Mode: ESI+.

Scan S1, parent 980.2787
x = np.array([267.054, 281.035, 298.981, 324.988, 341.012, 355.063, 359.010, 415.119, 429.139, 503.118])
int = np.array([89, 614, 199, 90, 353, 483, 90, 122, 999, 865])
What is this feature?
Reads as siloxane background ion. A better scan would help confirm this. Confidence 0.93. Eluted at 67.5 min.

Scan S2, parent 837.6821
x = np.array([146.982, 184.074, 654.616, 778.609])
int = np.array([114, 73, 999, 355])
ion = ["C2H5NaO4P+", "", "C42H81NNaO2+", "C44H86NNaO6P+ (C3H9N lost)"]
What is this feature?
Probably SM 42:1;O2, C47H95N2O6P, as [M+Na]+. Confidence 0.83. Eluted at 67.7 min.

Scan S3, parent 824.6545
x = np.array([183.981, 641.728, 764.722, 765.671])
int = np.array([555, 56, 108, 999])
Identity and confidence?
Ion formula probably C48H91NO7P+. A better scan would help confirm this. Much of the strong signal is not assigned to this ion. Eluted at 67.8 min.

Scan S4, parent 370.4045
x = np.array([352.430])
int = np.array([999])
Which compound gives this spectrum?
Ion formula probably C24H52NO+. A better scan would help confirm this. Much of the strong signal is not assigned to this ion. Eluted at 67.9 min.

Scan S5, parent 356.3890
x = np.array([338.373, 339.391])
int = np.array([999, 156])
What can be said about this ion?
Ion formula probably C23H50NO+. A better scan would help confirm this. Eluted at 68.0 min.

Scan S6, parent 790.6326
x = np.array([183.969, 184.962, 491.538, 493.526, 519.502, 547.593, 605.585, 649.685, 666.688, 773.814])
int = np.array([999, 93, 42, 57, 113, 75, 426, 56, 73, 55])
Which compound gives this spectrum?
Composition C44H89NO8P+; not identified further. Much of the strong signal is not assigned to this ion. Eluted at 68.0 min.

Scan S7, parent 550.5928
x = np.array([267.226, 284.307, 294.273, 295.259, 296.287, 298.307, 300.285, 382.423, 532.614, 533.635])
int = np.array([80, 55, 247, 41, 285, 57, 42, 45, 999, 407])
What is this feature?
Ion formula probably C37H76NO+. A better scan would help confirm this. Eluted at 68.1 min.

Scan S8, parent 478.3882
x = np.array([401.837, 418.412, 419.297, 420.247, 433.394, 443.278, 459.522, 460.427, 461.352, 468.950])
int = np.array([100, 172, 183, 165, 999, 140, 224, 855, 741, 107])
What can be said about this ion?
Ion formula probably C29H52NO4+. A better scan would help confirm this. Eluted at 68.2 min.

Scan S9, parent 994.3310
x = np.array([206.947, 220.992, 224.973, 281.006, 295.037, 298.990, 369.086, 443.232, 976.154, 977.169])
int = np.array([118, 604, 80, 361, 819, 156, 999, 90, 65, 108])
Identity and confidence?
Reads as siloxane background ion. A better scan would help confirm this. Confidence 0.93. Eluted at 68.3 min.

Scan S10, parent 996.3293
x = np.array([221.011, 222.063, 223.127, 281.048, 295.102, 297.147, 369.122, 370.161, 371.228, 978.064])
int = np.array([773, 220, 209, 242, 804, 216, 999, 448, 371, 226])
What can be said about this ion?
Reads as siloxane background ion. A better scan would help confirm this. Confidence 0.93. Eluted at 68.3 min.

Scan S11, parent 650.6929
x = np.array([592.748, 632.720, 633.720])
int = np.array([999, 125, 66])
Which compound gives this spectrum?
Reads as inorganic or metal-containing ion. Confidence 0.65. Eluted at 68.5 min.

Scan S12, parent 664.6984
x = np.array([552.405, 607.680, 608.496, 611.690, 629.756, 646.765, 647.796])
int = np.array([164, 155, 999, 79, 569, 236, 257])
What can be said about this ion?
Ion formula probably C44H90NO2+. A better scan would help confirm this. Much of the strong signal is not assigned to this ion. Eluted at 68.5 min.

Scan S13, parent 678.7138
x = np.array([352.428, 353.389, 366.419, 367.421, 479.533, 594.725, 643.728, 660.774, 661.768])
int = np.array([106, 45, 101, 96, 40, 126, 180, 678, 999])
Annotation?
Reads as inorganic or metal-containing ion. Confidence 0.65. Eluted at 68.7 min.

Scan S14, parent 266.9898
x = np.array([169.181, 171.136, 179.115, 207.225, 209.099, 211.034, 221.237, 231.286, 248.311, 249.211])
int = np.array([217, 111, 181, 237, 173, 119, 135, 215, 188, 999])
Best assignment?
Reads as inorganic or metal-containing ion. A better scan would help confirm this. Confidence 0.78. Eluted at 68.7 min.

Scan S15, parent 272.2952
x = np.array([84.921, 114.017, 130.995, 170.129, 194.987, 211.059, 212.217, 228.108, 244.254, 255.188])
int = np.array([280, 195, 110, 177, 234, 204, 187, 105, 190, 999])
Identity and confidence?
Ion formula probably C17H38NO+. A better scan would help confirm this. Much of the strong signal is not assigned to this ion. Eluted at 68.8 min.

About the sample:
Species: Homo sapiens
MS platform: LTQ Orbitrap Velos
Study design: Primary human lung fibroblasts were infected with recombinant MERS coronavirus (icMERS-CoV) or mock-infected, and cells were collected over a 0 to 48 h time course for lipidomics. The design compares infected with time-matched mock cells, with five replicates per condition.
Sample metadata: treatment: mock infection (no virus); time: 36 h; material: primary lung fibroblasts; method: lipidomics LC-MS/MS, positive mode, HSS T3, LTQ Orbitrap Velos
Title: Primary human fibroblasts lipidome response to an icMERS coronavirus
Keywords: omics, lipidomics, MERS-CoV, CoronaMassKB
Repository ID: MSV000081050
